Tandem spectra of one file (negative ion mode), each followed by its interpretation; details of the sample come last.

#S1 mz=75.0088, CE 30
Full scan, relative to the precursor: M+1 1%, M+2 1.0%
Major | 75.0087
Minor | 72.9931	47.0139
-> Composition C2H3O3-; not identified further. May be an in-source fragment. Retention 1.5 min.

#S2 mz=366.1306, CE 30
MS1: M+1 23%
Major | 128.0354 [C5H6NO3-]	237.0881 [C11H13N2O4- (C5H7NO3 lost)]	273.0879 [C14H13N2O4- (C2H7NO3 lost)]	146.0458 [C5H8NO4-]	322.1405 [C15H20N3O5- (CO2 lost)]	366.1303 [precursor]
Moderate | 113.0354 [C4H5N2O2-]	102.0562 [C4H8NO2-]	219.0777 [C11H11N2O3- (C5H9NO4 lost)]	74.0248 [C2H4NO2-]	216.0991 [C8H14N3O4- (C8H6O3 lost)]	226.9437	204.1027 [C12H14NO2- (C4H6N2O5 lost)]	167.0461 [C7H7N2O3- (C9H13NO4 lost)]	114.0564 [C5H8NO2-]
Minor | 252.9370
-> Tentatively Gly-Tyr-Glu, NCC(=O)NC(Cc1ccc(O)cc1)C(=O)NC(CCC(=O)O)C(=O)O or a related isomer (C16H21N3O7, [M-H]-). Retention 1.7 min.
Candidates for C16H21N3O7 [M-H]-, with the chance of each: 0.64 Gly-Tyr-Glu, NCC(=O)NC(Cc1ccc(O)cc1)C(=O)NC(CCC(=O)O)C(=O)O; 0.36 something else

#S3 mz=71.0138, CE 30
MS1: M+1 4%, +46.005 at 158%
Major | 71.0139 [precursor]
Moderate | 41.0033 [C2HO- (CH2O lost)]	43.0190 [C2H3O- (CO lost)]	44.9983 [CHO2- (C2H2 lost)]
Minor | 55.7690	69.2951
-> Tentatively Acrylic acid, C=CC(=O)O (C3H4O2, [M-H]-). Retention 1.5 min.
Candidates for C3H4O2 [M-H]-, with the chance of each: 0.59 Acrylic acid, C=CC(=O)O; 0.41 something else

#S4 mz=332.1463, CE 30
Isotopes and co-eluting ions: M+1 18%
Major | 128.0353 [C5H6NO3-]	216.1353 [C9H18N3O3- (C4H4O4 lost)]	332.1454 [precursor]	116.0718 [C5H10NO2-]	186.1253 [C8H16N3O2- (C5H6O5 lost)]
Moderate | 227.1040 [C10H15N2O4- (C3H7NO3 lost)]	115.0037 [C4H3O4-]	185.0567 [C7H9N2O4- (C6H13NO3 lost)]	284.1253 [C12H18N3O5- (CH4O2 lost)]	104.0355 [C3H6NO3-]	88.0405 [C3H6NO2-]	215.0676 [C8H11N2O5- (C5H11NO2 lost)]	132.0307 [C4H6NO4-]	183.1145 [C9H15N2O2- (C4H7NO5 lost)]	217.1204 [C9H17N2O4- (C4H5NO3 lost)]	86.0246 [C3H4NO2-]	209.0947	314.1351 [C13H20N3O6- (H2O lost)]	71.0139 [C3H3O2-]	166.0870 [C9H12NO2- (C4H10N2O5 lost)]	270.1466 [C12H20N3O4- (CH2O3 lost)]	74.0247 [C2H4NO2-]	240.1333	198.1258	153.0674 [C7H9N2O2- (C6H13NO5 lost)]
Minor | 296.1256 [C13H18N3O5- (2 H2O lost)]	187.1083 [C8H15N2O3- (C5H7NO4 lost)]	179.0456 [C8H7N2O3- (C5H15NO4 lost)]	252.1339	168.1139 [C8H14N3O- (C5H8O6 lost)]	55.0191	250.0078	196.0659
-> Tentatively Ser-Glu-Val, CC(C)C(NC(=O)C(CCC(=O)O)NC(=O)C(N)CO)C(=O)O or a related isomer (C13H23N3O7, [M-H]-). Retention 1.6 min.
Candidates for C13H23N3O7 [M-H]-, with the chance of each: 0.37 Ser-Glu-Val, CC(C)C(NC(=O)C(CCC(=O)O)NC(=O)C(N)CO)C(=O)O; 0.04 Val-Glu-Ser, CC(C)C(N)C(=O)NC(CCC(=O)O)C(=O)NC(CO)C(=O)O; 0.59 something else

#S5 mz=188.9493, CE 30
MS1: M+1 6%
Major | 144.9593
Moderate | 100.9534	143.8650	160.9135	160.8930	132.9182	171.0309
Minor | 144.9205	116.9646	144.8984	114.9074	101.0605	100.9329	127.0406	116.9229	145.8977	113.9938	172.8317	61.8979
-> Reads as inorganic or metal-containing ion. Retention 1.7 min.

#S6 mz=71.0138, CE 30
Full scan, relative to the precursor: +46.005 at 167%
Major | 71.0138 [precursor]
Moderate | 41.0033 [C2HO- (CH2O lost)]	43.0189 [C2H3O- (CO lost)]
Minor | 52.8468	40.6572
-> Tentatively Acrylic acid, C=CC(=O)O (C3H4O2, [M-H]-). Retention 1.6 min.
Candidates for C3H4O2 [M-H]-, with the chance of each: 0.59 Acrylic acid, C=CC(=O)O; 0.41 something else

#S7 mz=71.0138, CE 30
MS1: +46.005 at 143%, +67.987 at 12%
Major | 71.0138 [precursor]
Moderate | 41.0032 [C2HO- (CH2O lost)]	43.0189 [C2H3O- (CO lost)]
Minor | 67.7014	51.8629	62.3440
-> Ion C3H3O2-, likely [M-H]- of C3H4O2; structure open. Retention 1.7 min.
Candidates for C3H4O2 [M-H]-, with the chance of each: 0.36 Acrylic acid, C=CC(=O)O; 0.64 something else

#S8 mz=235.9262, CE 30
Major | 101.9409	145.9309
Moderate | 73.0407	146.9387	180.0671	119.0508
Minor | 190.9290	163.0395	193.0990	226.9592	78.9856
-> Reads as inorganic or metal-containing ion. Retention 1.6 min.

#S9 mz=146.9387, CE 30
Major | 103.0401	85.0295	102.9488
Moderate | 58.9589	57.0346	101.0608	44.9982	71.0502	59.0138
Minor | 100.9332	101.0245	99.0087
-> Probably not a sample metabolite as such: iron adduct ion, FeC2H3O4-. A better scan would help confirm this. The spectrum may be mixed. Retention 1.6 min.

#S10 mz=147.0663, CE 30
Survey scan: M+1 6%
Major | 147.0663 [precursor]	102.9488	103.0401 [C4H7O3- (C2H4O lost)]	85.0295 [C4H5O2- (C2H6O2 lost)]
Moderate | 58.9589	57.0345 [C3H5O- (C3H6O3 lost)]	59.0138 [C2H3O2- (C4H8O2 lost)]	44.9982 [CHO2- (C5H10O2 lost)]
Minor | 101.0609 [C5H9O2- (CH2O2 lost)]	99.0088 [C4H3O3- (C2H8O lost)]	100.9333	101.0243	56.9431	89.0245	129.0192	75.0088
-> Composition C6H11O4-; not identified further. Retention 1.7 min.

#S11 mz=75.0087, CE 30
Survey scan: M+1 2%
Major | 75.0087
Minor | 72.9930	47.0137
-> Composition C2H3O3-; not identified further. May be an in-source fragment. Retention 1.6 min.

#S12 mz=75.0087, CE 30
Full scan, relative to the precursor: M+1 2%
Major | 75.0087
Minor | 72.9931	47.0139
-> Composition C2H3O3-; not identified further. May be an in-source fragment. Retention 1.6 min.

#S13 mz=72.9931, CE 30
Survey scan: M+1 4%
Major | 72.9931 [precursor]
Moderate | 44.9981 [CHO2- (CO lost)]
Minor | 47.8435	46.9236
-> Composition C2HO3-; not identified further. May be an in-source fragment. Retention 1.6 min.

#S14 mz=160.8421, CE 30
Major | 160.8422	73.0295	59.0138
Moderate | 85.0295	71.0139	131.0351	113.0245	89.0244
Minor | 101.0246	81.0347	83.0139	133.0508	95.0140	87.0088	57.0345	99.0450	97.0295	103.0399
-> No annotation. The spectrum may be mixed. Retention 1.7 min.

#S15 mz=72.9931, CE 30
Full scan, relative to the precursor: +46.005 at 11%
Major | 72.9931 [precursor]
Moderate | 44.9982 [CHO2- (CO lost)]
Minor | 65.2606
-> Ion C2HO3-, likely [M-H]- of C2H2O3; structure open. A better scan would help confirm this. Retention 1.5 min.
Candidates for C2H2O3 [M-H]-, with the chance of each: 0.38 glyoxylate, O=CC(=O)O; 0.04 3-hydroxyoxiran-2-one, O=C1OC1O; 0.04 2,4-dioxabicyclo[1.1.0]butan-1-ol, OC12OC1O2; 0.54 something else

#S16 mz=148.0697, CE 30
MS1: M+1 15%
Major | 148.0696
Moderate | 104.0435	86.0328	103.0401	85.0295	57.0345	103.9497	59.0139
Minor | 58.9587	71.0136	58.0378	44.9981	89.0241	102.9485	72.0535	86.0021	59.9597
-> Composition C6H11O4-; not identified further. The selected precursor is its M+1 isotope peak. Retention 1.6 min.

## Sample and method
Organism or sample type: Lacticaseibacillus casei
MS platform: Thermo Orbitrap Exploris 120
Study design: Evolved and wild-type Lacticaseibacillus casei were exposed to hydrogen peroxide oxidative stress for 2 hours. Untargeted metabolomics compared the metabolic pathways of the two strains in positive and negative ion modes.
Material: bacterial cells
Treatment: hydrogen peroxide oxidative stress
Dose: 1.5 mM
Medium: MRS
Method: negative ion mode, reversed phase
Genotype: wild type
Time: 2 hours
Title: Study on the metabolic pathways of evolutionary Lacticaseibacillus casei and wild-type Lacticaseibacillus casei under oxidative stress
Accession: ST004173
